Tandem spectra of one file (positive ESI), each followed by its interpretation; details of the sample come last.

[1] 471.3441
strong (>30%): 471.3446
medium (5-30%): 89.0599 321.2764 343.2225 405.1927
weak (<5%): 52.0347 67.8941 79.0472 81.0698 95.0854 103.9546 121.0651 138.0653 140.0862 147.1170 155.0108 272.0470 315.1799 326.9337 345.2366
Fragments with one fitting formula: 147.1170 C11H15+, 121.0651 C8H9O+, 95.0854 C7H11+, 89.0599 C4H9O2+, 81.0698 C6H9+. Possible markers: 89.0599 (polyethylene glycol unit). tR 6.2 min.

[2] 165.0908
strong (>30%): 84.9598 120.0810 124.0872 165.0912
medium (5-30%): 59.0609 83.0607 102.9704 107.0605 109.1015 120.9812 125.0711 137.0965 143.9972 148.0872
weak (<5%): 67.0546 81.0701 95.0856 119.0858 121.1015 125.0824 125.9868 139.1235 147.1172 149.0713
Mass differences fit CO to 137.0965. Fragments with one fitting formula: 148.0872 C8H10N3+, 137.0965 C9H13O+, 125.0711 C6H9N2O+, 124.0872 C6H10N3+, 120.0810 C8H10N+, 109.1015 C8H13+, 107.0605 C6H7N2+, 59.0609 C2H7N2+. Possible markers: 120.0810 (phenylalanine immonium). tR 6.2 min.

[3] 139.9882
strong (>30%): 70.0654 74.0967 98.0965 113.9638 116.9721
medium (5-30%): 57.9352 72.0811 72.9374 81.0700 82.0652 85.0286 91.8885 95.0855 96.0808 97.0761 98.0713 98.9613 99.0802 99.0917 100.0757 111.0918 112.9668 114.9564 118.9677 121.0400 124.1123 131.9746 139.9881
Reads as inorganic or metal-containing ion. This scan alone may not settle the call. Confidence 0.78. tR 6.2 min.

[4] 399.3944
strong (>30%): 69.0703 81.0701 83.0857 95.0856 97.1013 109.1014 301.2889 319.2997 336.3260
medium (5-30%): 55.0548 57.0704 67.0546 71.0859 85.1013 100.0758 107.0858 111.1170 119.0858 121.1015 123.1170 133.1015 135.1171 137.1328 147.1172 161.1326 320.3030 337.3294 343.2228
Fragments with one fitting formula: 161.1326 C12H17+, 147.1172 C11H15+, 137.1328 C10H17+, 135.1171 C10H15+, 133.1015 C10H13+, 123.1170 C9H15+, 121.1015 C9H13+, 119.0858 C9H11+, 111.1170 C8H15+, 109.1014 C8H13+, 107.0858 C8H11+, 100.0758 C5H10NO+, 97.1013 C7H13+, 95.0856 C7H11+, 85.1013 C6H13+, 83.0857 C6H11+, 81.0701 C6H9+, 71.0859 C5H11+, 69.0703 C5H9+, 67.0546 C5H7+, 57.0704 C4H9+, 55.0548 C4H7+. Candidate ion formulas, none certain: C24H51N2O2+, score 0.31. tR 6.2 min.

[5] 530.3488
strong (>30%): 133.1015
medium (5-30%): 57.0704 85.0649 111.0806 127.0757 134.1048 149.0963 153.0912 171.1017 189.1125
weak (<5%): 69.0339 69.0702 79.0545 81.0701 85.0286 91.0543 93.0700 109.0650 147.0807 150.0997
C31H48NO6+; most likely C31H44O6 as [M+NH4]+. No structure assigned. Confidence 0.89. tR 6.3 min.
Annotated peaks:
57.0704 C4H9+
85.0649 C5H9O+
91.0543 C7H7+
111.0806 C7H11O+
127.0757 C7H11O2+
133.1015 C10H13+
149.0963 C10H13O+
153.0912 C9H13O2+
171.1017 C9H15O3+
189.1125 C9H17O4+

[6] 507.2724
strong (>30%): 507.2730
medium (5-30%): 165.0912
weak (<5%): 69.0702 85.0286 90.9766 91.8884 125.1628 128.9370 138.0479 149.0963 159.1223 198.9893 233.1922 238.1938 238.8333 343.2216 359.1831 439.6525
Likely CCCc1ccc(C2OC(C(O)CO)C3OC(c4ccc(CCC)cc4)OC(CCC)C3O2)cc1 (C29H40O6, [M+Na]+). Class: Benzene and substituted derivatives. This ion alone may not settle the call. Confidence 0.75. tR 6.3 min.
Annotated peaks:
69.0702 C5H9+
85.0286 C4H5O2+
149.0963 C10H13O+
165.0912 C10H13O2+
359.1831 C19H28NaO5+
507.2730 C29H40NaO6+ precursor

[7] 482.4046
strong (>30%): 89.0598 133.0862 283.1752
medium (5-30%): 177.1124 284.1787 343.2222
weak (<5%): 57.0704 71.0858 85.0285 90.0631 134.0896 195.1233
C25H56NO7+; most likely C25H52O7 as [M+NH4]+. No structure assigned. Class: Organooxygen compounds. Confidence 0.88. tR 6.3 min.
Annotated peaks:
283.1752 C12H27O7+
Ranked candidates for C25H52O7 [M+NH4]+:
CCCCCCCCCCCCCOCCOCCOCCOCCOCCOCCO: 0.27
CCCCCCCCCCCC(C)OCCOCCOCCOCCOCCOCCO (in silico): 0.08
not listed: 0.65

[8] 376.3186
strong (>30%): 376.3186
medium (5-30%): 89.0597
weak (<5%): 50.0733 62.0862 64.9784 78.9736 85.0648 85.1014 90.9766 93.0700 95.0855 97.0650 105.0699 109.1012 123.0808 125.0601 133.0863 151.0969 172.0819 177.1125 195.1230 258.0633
Fragments with one fitting formula: 151.0969 C6H15O4+, 133.0863 C6H13O3+, 125.0601 C7H9O2+, 123.0808 C8H11O+, 109.1012 C8H13+, 105.0699 C8H9+, 97.0650 C6H9O+, 95.0855 C7H11+, 93.0700 C7H9+, 89.0597 C4H9O2+, 85.1014 C6H13+, 85.0648 C5H9O+. Possible markers: 133.0863 (polyethylene glycol unit), 89.0597 (polyethylene glycol unit). tR 6.3 min.

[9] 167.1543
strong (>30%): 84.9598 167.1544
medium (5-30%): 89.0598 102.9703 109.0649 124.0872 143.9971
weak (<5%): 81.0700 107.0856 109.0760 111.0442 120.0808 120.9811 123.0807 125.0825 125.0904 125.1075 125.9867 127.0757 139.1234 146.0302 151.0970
Ion formula probably C10H19N2+. The call may need more than this one scan. Some main peaks are unassigned, so the spectrum may be mixed. tR 6.3 min.

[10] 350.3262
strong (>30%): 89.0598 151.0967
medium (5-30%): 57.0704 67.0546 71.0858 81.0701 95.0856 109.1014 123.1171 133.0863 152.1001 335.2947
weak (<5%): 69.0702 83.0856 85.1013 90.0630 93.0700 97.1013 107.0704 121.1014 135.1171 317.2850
Tentatively 2-[2-(2-tridecoxyethoxy)ethoxy]ethanol, CCCCCCCCCCCCCOCCOCCOCCO or a related isomer (C19H40O4, [M+NH4]+). Confidence 0.51. tR 6.3 min.
Annotated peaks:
57.0704 C4H9+
67.0546 C5H7+
71.0858 C5H11+
81.0701 C6H9+
95.0856 C7H11+
107.0704 C4H11O3+
109.1014 C8H13+
123.1171 C9H15+
151.0967 C6H15O4+
Ranked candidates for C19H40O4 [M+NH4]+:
2-[2-(2-tridecoxyethoxy)ethoxy]ethanol, CCCCCCCCCCCCCOCCOCCOCCO: 0.38
2-[2-(2-tridecan-2-yloxyethoxy)ethoxy]ethanol, CCCCCCCCCCCC(C)OCCOCCOCCO: 0.05
2-[2-[2-(11-methyldodecoxy)ethoxy]ethoxy]ethanol, CC(C)CCCCCCCCCCOCCOCCOCCO: 0.04
not listed: 0.53

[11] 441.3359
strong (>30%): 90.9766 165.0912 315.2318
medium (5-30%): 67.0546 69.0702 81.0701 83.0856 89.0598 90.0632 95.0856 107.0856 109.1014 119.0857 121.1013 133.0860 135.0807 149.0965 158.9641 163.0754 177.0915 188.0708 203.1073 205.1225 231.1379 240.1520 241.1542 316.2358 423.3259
[M+H]+ of C29H44O3; best candidate, uncertain: Vatiquinone, CC(C)=CCCC(C)=CCCC(C)=CCCC(C)(O)CCC1=C(C)C(=O)C(C)=C(C)C1=O. Confidence 0.69. tR 6.3 min.
Annotated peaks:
67.0546 C5H7+
69.0702 C5H9+
81.0701 C6H9+
83.0856 C6H11+
95.0856 C7H11+
107.0856 C8H11+
109.1014 C8H13+
119.0857 C9H11+
121.1013 C9H13+
135.0807 C9H11O+
149.0965 C10H13O+
163.0754 C10H11O2+
165.0912 C10H13O2+
177.0915 C11H13O2+
203.1073 C13H15O2+
205.1225 C13H17O2+
231.1379 C15H19O2+
315.2318 C21H31O2+
423.3259 C29H43O2+ (H2O lost)
Ranked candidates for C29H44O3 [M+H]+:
Vatiquinone, CC(C)=CCCC(C)=CCCC(C)=CCCC(C)(O)CCC1=C(C)C(=O)C(C)=C(C)C1=O: 0.69
13'-hydroxy-alpha-tocotrienol, CC(=CCCC(C)=CCCC(C)=CCCC1(C)CCc2c(C)c(O)c(C)c(C)c2O1)CO: 0.03
not listed: 0.28

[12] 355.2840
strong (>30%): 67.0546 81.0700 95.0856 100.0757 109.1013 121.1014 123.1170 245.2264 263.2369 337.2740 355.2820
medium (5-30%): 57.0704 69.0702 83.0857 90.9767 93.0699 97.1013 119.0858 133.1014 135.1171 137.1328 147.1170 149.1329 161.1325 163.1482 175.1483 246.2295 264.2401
Mass differences fit H2O to 337.2740. Fragments with one fitting formula: 163.1482 C12H19+, 149.1329 C11H17+, 147.1170 C11H15+, 137.1328 C10H17+, 135.1171 C10H15+, 133.1014 C10H13+, 123.1170 C9H15+, 121.1014 C9H13+, 119.0858 C9H11+, 109.1013 C8H13+, 100.0757 C5H10NO+, 97.1013 C7H13+, 95.0856 C7H11+, 93.0699 C7H9+, 83.0857 C6H11+, 81.0700 C6H9+, 69.0702 C5H9+, 67.0546 C5H7+, 57.0704 C4H9+. tR 6.3 min.

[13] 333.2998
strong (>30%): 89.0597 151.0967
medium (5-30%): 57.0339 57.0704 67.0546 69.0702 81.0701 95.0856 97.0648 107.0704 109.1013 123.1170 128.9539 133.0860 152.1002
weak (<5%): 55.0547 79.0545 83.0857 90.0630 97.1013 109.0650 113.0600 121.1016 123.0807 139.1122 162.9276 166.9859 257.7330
Likely 2-[2-(2-tridecoxyethoxy)ethoxy]ethanol, CCCCCCCCCCCCCOCCOCCOCCO or a close isomer (C19H40O4, [M+H]+). Class: Organooxygen compounds. Confidence 0.71. tR 6.3 min.
Annotated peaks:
55.0547 C4H7+
57.0339 C3H5O+
57.0704 C4H9+
67.0546 C5H7+
69.0702 C5H9+
81.0701 C6H9+
83.0857 C6H11+
95.0856 C7H11+
97.0648 C6H9O+
107.0704 C4H11O3+
109.1013 C8H13+
113.0600 C6H9O2+
121.1016 C9H13+
123.1170 C9H15+
151.0967 C6H15O4+
Ranked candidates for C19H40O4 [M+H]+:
2-[2-(2-tridecoxyethoxy)ethoxy]ethanol, CCCCCCCCCCCCCOCCOCCOCCO: 0.71
not listed: 0.29

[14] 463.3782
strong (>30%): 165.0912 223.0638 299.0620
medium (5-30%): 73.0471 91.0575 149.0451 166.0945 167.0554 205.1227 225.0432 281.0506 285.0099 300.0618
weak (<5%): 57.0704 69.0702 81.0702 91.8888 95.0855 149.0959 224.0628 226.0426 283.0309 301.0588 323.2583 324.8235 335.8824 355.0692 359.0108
Tentatively Cc1c(C)c2c(c(C)c1O)CCC(C)(CCCC(C)CCCC(C)(O)CCCC(C)(C)O)O2 or a related isomer (C29H50O4, [M+H]+). Some main peaks are unassigned, so the spectrum may be mixed. tR 6.3 min.

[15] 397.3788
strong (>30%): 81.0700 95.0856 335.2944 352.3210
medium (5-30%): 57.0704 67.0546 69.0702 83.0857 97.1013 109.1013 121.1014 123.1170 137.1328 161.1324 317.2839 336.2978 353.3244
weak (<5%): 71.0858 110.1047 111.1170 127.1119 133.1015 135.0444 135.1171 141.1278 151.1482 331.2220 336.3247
Mass differences fit C2H7N to 352.3210. Fragments with one fitting formula: 161.1324 C12H17+, 137.1328 C10H17+, 123.1170 C9H15+, 121.1014 C9H13+, 109.1013 C8H13+, 97.1013 C7H13+, 95.0856 C7H11+, 83.0857 C6H11+, 81.0700 C6H9+, 69.0702 C5H9+, 67.0546 C5H7+, 57.0704 C4H9+. Candidate ion formulas, none certain: C24H49N2O2+, score 0.17. tR 6.3 min.

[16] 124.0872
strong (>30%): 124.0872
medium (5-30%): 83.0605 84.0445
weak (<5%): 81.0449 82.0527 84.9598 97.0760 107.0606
Ion formula probably C6H10N3+. tR 6.3 min.

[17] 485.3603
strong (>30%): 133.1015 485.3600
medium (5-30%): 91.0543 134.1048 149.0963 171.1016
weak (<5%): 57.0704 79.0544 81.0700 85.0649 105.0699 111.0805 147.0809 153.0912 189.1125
Tentatively Cc1c(C)c2c(c(C)c1O)CCC(C)(CCCC(C)CCCC(C)(O)CCCC(C)(C)O)O2 or a related isomer (C29H50O4, [M+Na]+). Class: Prenol lipids. This ion alone may not settle the call. Confidence 0.51. tR 6.4 min.
Annotated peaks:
91.0543 C7H7+
133.1015 C10H13+
149.0963 C10H13O+
171.1016 C9H15O3+
485.3600 C29H50NaO4+ precursor

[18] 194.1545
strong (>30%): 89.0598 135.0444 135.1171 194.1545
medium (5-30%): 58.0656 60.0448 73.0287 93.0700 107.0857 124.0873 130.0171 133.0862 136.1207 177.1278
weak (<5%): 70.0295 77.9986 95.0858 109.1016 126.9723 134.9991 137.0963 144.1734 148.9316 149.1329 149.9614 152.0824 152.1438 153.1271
Ion formula probably C12H20NO+. The call may need more than this one scan. Confidence 0.72. tR 6.4 min.
Annotated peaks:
58.0656 C3H8N+
60.0448 C2H6NO+
93.0700 C7H9+
107.0857 C8H11+ (C4H9NO lost)
135.1171 C10H15+ (C2H5NO lost)
137.0963 C9H13O+ (C3H7N lost)
152.1438 C10H18N+ (C2H2O lost)
177.1278 C12H17O+ (NH3 lost)
194.1545 C12H20NO+ precursor

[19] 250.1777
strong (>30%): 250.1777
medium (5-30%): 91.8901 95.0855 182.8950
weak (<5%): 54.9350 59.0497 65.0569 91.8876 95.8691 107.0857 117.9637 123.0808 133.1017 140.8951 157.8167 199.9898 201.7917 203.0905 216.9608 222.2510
Composition C13H25NNaO2+; not identified further. This ion alone may not settle the call. tR 6.4 min.
